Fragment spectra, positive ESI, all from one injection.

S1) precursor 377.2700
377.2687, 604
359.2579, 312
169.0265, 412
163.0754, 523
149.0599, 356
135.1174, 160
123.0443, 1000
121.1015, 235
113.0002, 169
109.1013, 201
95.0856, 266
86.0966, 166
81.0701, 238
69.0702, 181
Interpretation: Losses from the precursor: H2O to 359.2579. By mass alone: 135.1174 C10H15+, 109.1013 C8H13+, 95.0856 C7H11+, 86.0966 C5H12N+, 81.0701 C6H9+, 69.0702 C5H9+. Often a marker: 86.0966 (leucine or isoleucine immonium); isomers are possible. Formula: undetermined. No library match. Elutes at 5.4 min.

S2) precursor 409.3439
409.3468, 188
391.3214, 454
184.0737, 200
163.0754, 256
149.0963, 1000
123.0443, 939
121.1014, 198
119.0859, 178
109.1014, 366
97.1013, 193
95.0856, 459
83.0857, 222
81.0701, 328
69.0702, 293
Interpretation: By mass alone: 119.0859 C9H11+, 109.1014 C8H13+, 97.1013 C7H13+, 95.0856 C7H11+, 83.0857 C6H11+, 81.0701 C6H9+, 69.0702 C5H9+. Formula: undetermined. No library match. Elutes at 5.4 min.

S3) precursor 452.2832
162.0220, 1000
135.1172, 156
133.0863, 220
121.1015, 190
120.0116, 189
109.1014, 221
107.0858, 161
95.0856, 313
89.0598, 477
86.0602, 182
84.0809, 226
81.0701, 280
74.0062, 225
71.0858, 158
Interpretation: Ion formula probably C25H42NO4S+. This scan alone may not settle the call. Elutes at 5.4 min.
Candidates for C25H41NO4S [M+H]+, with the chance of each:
CC(=O)NC(CS(=O)CC=C(C)CCC=C(C)CCC=C(C)CCC=C(C)C)C(=O)O 33%
something else 67%
Assigned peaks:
m/z 162.0220 C5H8NO3S+
m/z 135.1172 C10H15+
m/z 120.0116 C3H6NO2S+
m/z 109.1014 C8H13+
m/z 107.0858 C8H11+
m/z 95.0856 C7H11+
m/z 86.0602 C4H8NO+
m/z 84.0809 C5H10N+
m/z 81.0701 C6H9+
m/z 74.0062 C2H4NS+
m/z 71.0858 C5H11+

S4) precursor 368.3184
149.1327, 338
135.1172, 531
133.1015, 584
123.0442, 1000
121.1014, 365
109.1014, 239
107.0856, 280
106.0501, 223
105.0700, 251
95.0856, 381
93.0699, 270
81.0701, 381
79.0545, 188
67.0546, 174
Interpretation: By mass alone: 149.1327 C11H17+, 135.1172 C10H15+, 133.1015 C10H13+, 109.1014 C8H13+, 107.0856 C8H11+, 106.0501 C3H8NO3+, 105.0700 C8H9+, 95.0856 C7H11+, 93.0699 C7H9+, 81.0701 C6H9+, 79.0545 C6H7+, 67.0546 C5H7+. Formula: undetermined. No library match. Elutes at 5.4 min.

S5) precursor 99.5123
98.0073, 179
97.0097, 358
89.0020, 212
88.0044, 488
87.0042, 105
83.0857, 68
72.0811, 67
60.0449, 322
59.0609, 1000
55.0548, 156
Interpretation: Formula: undetermined. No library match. Elutes at 5.4 min.

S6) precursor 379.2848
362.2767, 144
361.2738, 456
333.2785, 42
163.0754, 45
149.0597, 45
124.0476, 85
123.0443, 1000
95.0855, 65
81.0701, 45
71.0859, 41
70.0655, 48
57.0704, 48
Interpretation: Ion formula probably C23H39O4+. This scan alone may not settle the call. Elutes at 5.4 min.
Assigned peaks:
m/z 361.2738 C23H37O3+ (loss of H2O)
m/z 333.2785 C22H37O2+ (loss of CH2O2)
m/z 163.0754 C10H11O2+
m/z 149.0597 C9H9O2+
m/z 123.0443 C7H7O2+
m/z 95.0855 C7H11+
m/z 81.0701 C6H9+
m/z 71.0859 C5H11+
m/z 57.0704 C4H9+

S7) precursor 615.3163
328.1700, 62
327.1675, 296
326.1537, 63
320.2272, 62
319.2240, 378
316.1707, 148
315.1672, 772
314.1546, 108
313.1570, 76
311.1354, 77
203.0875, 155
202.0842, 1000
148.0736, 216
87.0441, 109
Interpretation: Ion formula probably C33H44N4NaO6+. Elutes at 5.4 min.
Candidates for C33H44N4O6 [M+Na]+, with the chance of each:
Urobilinogen, CCC1=C(C)C(Cc2[nH]c(Cc3[nH]c(CC4NC(=O)C(C)=C4CC)c(C)c3CCC(=O)O)c(CCC(=O)O)c2C)NC1=O 30%
something else 70%
Assigned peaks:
m/z 314.1546 C22H20NO+
m/z 202.0842 C10H13NNaO2+
m/z 148.0736 C7H11NNaO+
m/z 87.0441 C4H7O2+

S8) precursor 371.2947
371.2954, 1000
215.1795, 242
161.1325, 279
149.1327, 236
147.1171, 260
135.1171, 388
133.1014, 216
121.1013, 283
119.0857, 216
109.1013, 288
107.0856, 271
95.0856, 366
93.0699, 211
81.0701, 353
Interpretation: [M+H-2H2O]+ of C25H42O4; probably Methyl Deoxycholate, COC(=O)CCC(C)C1CCC2C3CCC4CC(O)CCC4(C)C3CC(O)C12C or a near isomer. Likely class: Steroids and steroid derivatives. Elutes at 5.4 min.
Candidates, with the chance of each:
Methyl Deoxycholate, COC(=O)CCC(C)C1CCC2C3CCC4CC(O)CCC4(C)C3CC(O)C12C as [M+H-2H2O]+ 48%
COC(=O)CCC(C)C1CCC2C3C(O)CC4CC(O)CCC4(C)C3CCC12C as [M+H-2H2O]+ 6%
COC(=O)CCC(C)C1CCC2C3CCC4C=CCCC4(C)C3CC(O)C12C as [M+H-H2O]+ 5%
COC(=O)CCC(C)C1CCC2C3CCC4CC(O)CCC4(C)C3C(O)CC12C as [M+H-2H2O]+ 5%
CC(CCC(=O)O)C1(C)CCC2C3C(O)CC4CC(O)CCC4(C)C3CCC21C as [M+H-2H2O]+ 3%
something else 33%
Assigned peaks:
m/z 371.2954 C25H39O2+ precursor
m/z 215.1795 C16H23+
m/z 161.1325 C12H17+
m/z 149.1327 C11H17+
m/z 147.1171 C11H15+
m/z 135.1171 C10H15+
m/z 133.1014 C10H13+
m/z 119.0857 C9H11+
m/z 109.1013 C8H13+
m/z 107.0856 C8H11+
m/z 95.0856 C7H11+
m/z 93.0699 C7H9+
m/z 81.0701 C6H9+

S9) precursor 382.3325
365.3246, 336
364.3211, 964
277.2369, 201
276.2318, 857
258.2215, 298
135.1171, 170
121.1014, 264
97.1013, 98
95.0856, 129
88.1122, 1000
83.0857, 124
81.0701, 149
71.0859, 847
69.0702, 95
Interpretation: Likely formula C23H43NO3 ([M+H]+, ion C23H44NO3+). Elutes at 5.5 min.
Assigned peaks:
m/z 364.3211 C23H42NO2+ (loss of H2O)
m/z 135.1171 C10H15+
m/z 97.1013 C7H13+
m/z 95.0856 C7H11+
m/z 88.1122 C5H14N+
m/z 83.0857 C6H11+
m/z 81.0701 C6H9+
m/z 71.0859 C5H11+
m/z 69.0702 C5H9+

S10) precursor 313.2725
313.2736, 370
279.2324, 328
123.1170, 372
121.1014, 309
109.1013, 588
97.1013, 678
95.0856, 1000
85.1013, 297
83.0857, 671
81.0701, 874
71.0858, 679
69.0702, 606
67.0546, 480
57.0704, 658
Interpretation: Composition C19H37O3+; not identified further. This scan alone may not settle the call. Elutes at 5.5 min.
Assigned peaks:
m/z 313.2736 C19H37O3+ precursor
m/z 279.2324 C18H31O2+ (loss of CH6O)
m/z 123.1170 C9H15+
m/z 109.1013 C8H13+
m/z 97.1013 C7H13+
m/z 95.0856 C7H11+
m/z 85.1013 C6H13+
m/z 83.0857 C6H11+
m/z 81.0701 C6H9+
m/z 71.0858 C5H11+
m/z 69.0702 C5H9+
m/z 67.0546 C5H7+
m/z 57.0704 C4H9+

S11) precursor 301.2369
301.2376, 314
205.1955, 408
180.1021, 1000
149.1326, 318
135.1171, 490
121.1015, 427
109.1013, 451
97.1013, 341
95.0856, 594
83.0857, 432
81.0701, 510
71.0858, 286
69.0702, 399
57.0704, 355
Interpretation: Likely formula C17H32O4 ([M+H]+, ion C17H33O4+). Elutes at 5.5 min.
Assigned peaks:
m/z 301.2376 C17H33O4+ precursor
m/z 205.1955 C15H25+ (loss of C2H8O4)
m/z 149.1326 C11H17+
m/z 135.1171 C10H15+
m/z 109.1013 C8H13+
m/z 97.1013 C7H13+
m/z 95.0856 C7H11+
m/z 83.0857 C6H11+
m/z 81.0701 C6H9+
m/z 71.0858 C5H11+
m/z 69.0702 C5H9+
m/z 57.0704 C4H9+

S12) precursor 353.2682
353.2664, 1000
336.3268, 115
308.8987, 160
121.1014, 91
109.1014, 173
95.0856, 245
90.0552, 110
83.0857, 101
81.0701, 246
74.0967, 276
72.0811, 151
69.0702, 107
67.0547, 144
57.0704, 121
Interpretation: Likely formula C19H38O4 ([M+Na]+, ion C19H38NaO4+). Another ion of the same compound would help confirm this. Elutes at 5.5 min.
Assigned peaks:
m/z 353.2664 C19H38NaO4+ precursor
m/z 109.1014 C8H13+
m/z 95.0856 C7H11+
m/z 83.0857 C6H11+
m/z 81.0701 C6H9+
m/z 69.0702 C5H9+
m/z 67.0547 C5H7+
m/z 57.0704 C4H9+

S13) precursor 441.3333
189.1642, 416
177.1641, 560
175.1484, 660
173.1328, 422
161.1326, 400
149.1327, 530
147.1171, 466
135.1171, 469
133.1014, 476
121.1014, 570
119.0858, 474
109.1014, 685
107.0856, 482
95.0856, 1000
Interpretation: By mass alone: 173.1328 C13H17+, 161.1326 C12H17+, 149.1327 C11H17+, 147.1171 C11H15+, 135.1171 C10H15+, 133.1014 C10H13+, 119.0858 C9H11+, 109.1014 C8H13+, 107.0856 C8H11+, 95.0856 C7H11+. Candidate ion formulas, none certain: C24H45N2O5+ (100% of fragment height). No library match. Elutes at 5.5 min.

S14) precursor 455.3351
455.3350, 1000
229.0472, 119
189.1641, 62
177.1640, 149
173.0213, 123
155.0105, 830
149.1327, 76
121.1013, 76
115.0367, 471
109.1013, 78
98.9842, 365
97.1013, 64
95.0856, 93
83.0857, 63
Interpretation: Ion formula probably C24H48NaO6+. This scan alone may not settle the call. Elutes at 5.5 min.
Assigned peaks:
m/z 455.3350 C24H48NaO6+ precursor
m/z 189.1641 C14H21+
m/z 177.1640 C13H21+
m/z 149.1327 C11H17+
m/z 115.0367 C3H8NaO3+
m/z 109.1013 C8H13+
m/z 97.1013 C7H13+
m/z 95.0856 C7H11+
m/z 83.0857 C6H11+

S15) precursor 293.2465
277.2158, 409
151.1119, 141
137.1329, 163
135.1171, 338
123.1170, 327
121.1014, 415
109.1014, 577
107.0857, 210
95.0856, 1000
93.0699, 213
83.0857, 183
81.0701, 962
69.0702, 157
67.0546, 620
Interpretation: Tentatively the lipid FA 18:3 methyl ester (C19H32O2, [M+H]+). Elutes at 5.5 min.
Assigned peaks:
m/z 277.2158 C18H29O2+ (loss of CH4)
m/z 151.1119 C10H15O+
m/z 137.1329 C10H17+
m/z 135.1171 C10H15+
m/z 123.1170 C9H15+
m/z 109.1014 C8H13+
m/z 107.0857 C8H11+
m/z 95.0856 C7H11+
m/z 93.0699 C7H9+
m/z 83.0857 C6H11+
m/z 81.0701 C6H9+
m/z 69.0702 C5H9+
m/z 67.0546 C5H7+

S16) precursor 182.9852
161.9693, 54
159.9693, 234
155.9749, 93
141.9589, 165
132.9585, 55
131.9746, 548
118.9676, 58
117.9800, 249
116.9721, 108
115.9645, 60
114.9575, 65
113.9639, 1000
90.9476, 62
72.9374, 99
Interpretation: Likely inorganic or metal-containing ion. Elutes at 5.5 min.

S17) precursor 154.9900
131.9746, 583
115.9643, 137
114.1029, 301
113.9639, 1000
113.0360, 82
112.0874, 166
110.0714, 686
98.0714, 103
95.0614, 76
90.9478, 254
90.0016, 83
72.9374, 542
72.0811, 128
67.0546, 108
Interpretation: Likely iron adduct ion: FeC4H7N2O+. Elutes at 5.5 min.

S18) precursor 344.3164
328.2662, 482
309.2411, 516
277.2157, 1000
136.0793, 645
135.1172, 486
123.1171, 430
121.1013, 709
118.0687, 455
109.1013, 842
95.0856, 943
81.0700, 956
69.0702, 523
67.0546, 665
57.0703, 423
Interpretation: Ion formula probably C20H42NO3+. Elutes at 5.5 min.
Assigned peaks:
m/z 135.1172 C10H15+
m/z 123.1171 C9H15+
m/z 109.1013 C8H13+
m/z 95.0856 C7H11+
m/z 81.0700 C6H9+
m/z 69.0702 C5H9+
m/z 67.0546 C5H7+
m/z 57.0703 C4H9+

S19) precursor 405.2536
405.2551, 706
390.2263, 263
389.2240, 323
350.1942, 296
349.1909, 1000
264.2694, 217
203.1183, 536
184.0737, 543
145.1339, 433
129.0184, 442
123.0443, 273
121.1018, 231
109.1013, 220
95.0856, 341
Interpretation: Losses from the precursor: C4H8 to 349.1909. By mass alone: 109.1013 C8H13+, 95.0856 C7H11+. Formula: undetermined. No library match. Elutes at 5.5 min.

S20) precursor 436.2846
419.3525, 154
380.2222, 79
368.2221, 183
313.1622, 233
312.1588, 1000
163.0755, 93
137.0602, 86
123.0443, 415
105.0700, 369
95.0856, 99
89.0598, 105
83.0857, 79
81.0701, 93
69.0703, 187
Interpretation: Likely formula C28H37NO3 ([M+H]+, ion C28H38NO3+). Elutes at 5.5 min.
Assigned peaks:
m/z 380.2222 C24H30NO3+ (loss of C4H8)
m/z 368.2221 C23H30NO3+ (loss of C5H8)
m/z 312.1588 C19H22NO3+
m/z 163.0755 C10H11O2+
m/z 137.0602 C8H9O2+
m/z 123.0443 C7H7O2+
m/z 105.0700 C8H9+
m/z 95.0856 C7H11+
m/z 83.0857 C6H11+
m/z 81.0701 C6H9+
m/z 69.0703 C5H9+

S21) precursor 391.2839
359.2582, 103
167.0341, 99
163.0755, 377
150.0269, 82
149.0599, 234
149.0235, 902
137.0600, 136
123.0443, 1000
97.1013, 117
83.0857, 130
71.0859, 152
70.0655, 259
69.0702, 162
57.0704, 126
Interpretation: Losses from the precursor: CH4O to 359.2582. By mass alone: 97.1013 C7H13+, 83.0857 C6H11+, 71.0859 C5H11+, 70.0655 C4H8N+, 69.0702 C5H9+, 57.0704 C4H9+. Often a marker: 70.0655 (proline immonium); isomers are possible. Formula: undetermined. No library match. Elutes at 5.6 min.

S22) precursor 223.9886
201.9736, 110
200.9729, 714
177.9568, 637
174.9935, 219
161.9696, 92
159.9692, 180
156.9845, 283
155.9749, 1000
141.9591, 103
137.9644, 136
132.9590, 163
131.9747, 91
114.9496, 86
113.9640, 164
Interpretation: Likely inorganic or metal-containing ion. Elutes at 5.6 min.

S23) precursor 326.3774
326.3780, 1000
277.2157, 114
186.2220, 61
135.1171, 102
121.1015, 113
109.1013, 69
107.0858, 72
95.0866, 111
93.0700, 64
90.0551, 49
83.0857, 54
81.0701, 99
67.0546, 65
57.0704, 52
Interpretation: Ion formula probably C22H48N+. This scan alone may not settle the call. Elutes at 5.6 min.

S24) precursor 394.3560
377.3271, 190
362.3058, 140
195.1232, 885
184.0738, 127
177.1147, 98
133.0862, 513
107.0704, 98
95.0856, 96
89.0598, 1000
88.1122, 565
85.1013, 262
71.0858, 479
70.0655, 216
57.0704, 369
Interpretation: Composition C21H48NO5+; not identified further. Likely class: Organooxygen compounds. This scan alone may not settle the call. Elutes at 5.6 min.
Assigned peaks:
m/z 377.3271 C21H45O5+ (loss of NH3)
m/z 195.1232 C8H19O5+
m/z 107.0704 C4H11O3+
m/z 95.0856 C7H11+
m/z 85.1013 C6H13+
m/z 71.0858 C5H11+
m/z 57.0704 C4H9+

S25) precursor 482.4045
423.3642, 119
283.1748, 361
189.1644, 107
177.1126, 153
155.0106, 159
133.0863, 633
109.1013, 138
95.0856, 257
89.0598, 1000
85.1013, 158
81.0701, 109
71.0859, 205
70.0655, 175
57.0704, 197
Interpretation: Likely formula C25H52O7 ([M+NH4]+, ion C25H56NO7+). Likely class: Organooxygen compounds. This scan alone may not settle the call. Elutes at 5.6 min.
Candidates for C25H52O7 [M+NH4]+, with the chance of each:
CCCCCCCCCCCCCOCCOCCOCCOCCOCCOCCO 30%
CC(C)CCCCCCCCCCOCCOCCOCCOCCOCCOCCO 11%
something else 59%
Assigned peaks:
m/z 283.1748 C12H27O7+
m/z 189.1644 C14H21+
m/z 109.1013 C8H13+
m/z 95.0856 C7H11+
m/z 85.1013 C6H13+
m/z 81.0701 C6H9+
m/z 71.0859 C5H11+
m/z 57.0704 C4H9+

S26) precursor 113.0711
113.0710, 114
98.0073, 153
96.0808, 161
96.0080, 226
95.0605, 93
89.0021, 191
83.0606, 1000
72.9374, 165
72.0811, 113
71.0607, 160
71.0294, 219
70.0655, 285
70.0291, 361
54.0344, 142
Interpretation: Losses from the precursor: CH2O to 83.0606, C2H2O to 71.0607, HNCO to 70.0655. Candidate ion formulas, none certain: C5H9N2O+ (47% of fragment height). If right, neutral C5H8N2O, [M+H]+. Assuming C5H9N2O+: assigned ions: 95.0605 C5H7N2+, 83.0606 C4H7N2+, 71.0607 C3H7N2+, 70.0655 C4H8N+, 70.0291 C3H4NO+, 54.0344 C3H4N+. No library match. Elutes at 5.6 min.

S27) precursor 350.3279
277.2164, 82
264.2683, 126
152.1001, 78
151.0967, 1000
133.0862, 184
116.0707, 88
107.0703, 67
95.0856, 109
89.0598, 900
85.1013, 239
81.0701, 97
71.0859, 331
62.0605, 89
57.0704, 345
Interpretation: Tentatively 2-[2-(2-tridecoxyethoxy)ethoxy]ethanol, CCCCCCCCCCCCCOCCOCCOCCO or a related isomer (C19H40O4, [M+NH4]+). Likely class: Organooxygen compounds. Elutes at 5.6 min.
Candidates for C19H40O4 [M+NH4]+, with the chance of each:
2-[2-(2-tridecoxyethoxy)ethoxy]ethanol, CCCCCCCCCCCCCOCCOCCOCCO 56%
2-[2-[2-(11-methyldodecoxy)ethoxy]ethoxy]ethanol, CC(C)CCCCCCCCCCOCCOCCOCCO 7%
something else 37%
Assigned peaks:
m/z 264.2683 C18H34N+ (loss of CH10O4)
m/z 151.0967 C6H15O4+
m/z 107.0703 C4H11O3+
m/z 95.0856 C7H11+
m/z 85.1013 C6H13+
m/z 81.0701 C6H9+
m/z 71.0859 C5H11+
m/z 57.0704 C4H9+

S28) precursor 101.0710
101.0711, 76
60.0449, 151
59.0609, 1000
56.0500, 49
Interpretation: Likely formula C4H8N2O ([M+H]+, ion C4H9N2O+). Elutes at 5.6 min.
Assigned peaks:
m/z 101.0711 C4H9N2O+ precursor
m/z 60.0449 C2H6NO+ (loss of C2H3N)
m/z 59.0609 C2H7N2+ (loss of C2H2O)
m/z 56.0500 C3H6N+ (loss of CH3NO)

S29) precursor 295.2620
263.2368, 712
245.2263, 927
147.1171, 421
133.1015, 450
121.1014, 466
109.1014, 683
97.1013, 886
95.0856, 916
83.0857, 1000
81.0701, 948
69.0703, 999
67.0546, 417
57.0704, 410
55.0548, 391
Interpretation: Tentatively the lipid FA 18:1;O methyl ester (C19H36O3, [M+H-H2O]+). Elutes at 5.6 min.
Assigned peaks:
m/z 263.2368 C18H31O+ (loss of CH4O)
m/z 245.2263 C18H29+ (loss of CH6O2)
m/z 147.1171 C11H15+
m/z 133.1015 C10H13+
m/z 109.1014 C8H13+
m/z 97.1013 C7H13+
m/z 95.0856 C7H11+
m/z 83.0857 C6H11+
m/z 81.0701 C6H9+
m/z 69.0703 C5H9+
m/z 67.0546 C5H7+
m/z 57.0704 C4H9+
m/z 55.0548 C4H7+

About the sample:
Organism: Mus musculus
Mass spectrometer: Q-Exactive
Preparation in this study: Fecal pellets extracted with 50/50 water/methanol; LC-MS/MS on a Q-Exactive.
Setting: On counter
Treatment: room air control
Time: collection 1
Cage: 3
Medium: high-fat diet
Dose: 8 weeks
Extract: 50/50 water/methanol
Material: feces
Genotype: LDLR knockout
Latitude and longitude as deposited: 32.84 N, 117.26 W
Study: Mouse Fecal Metabolites
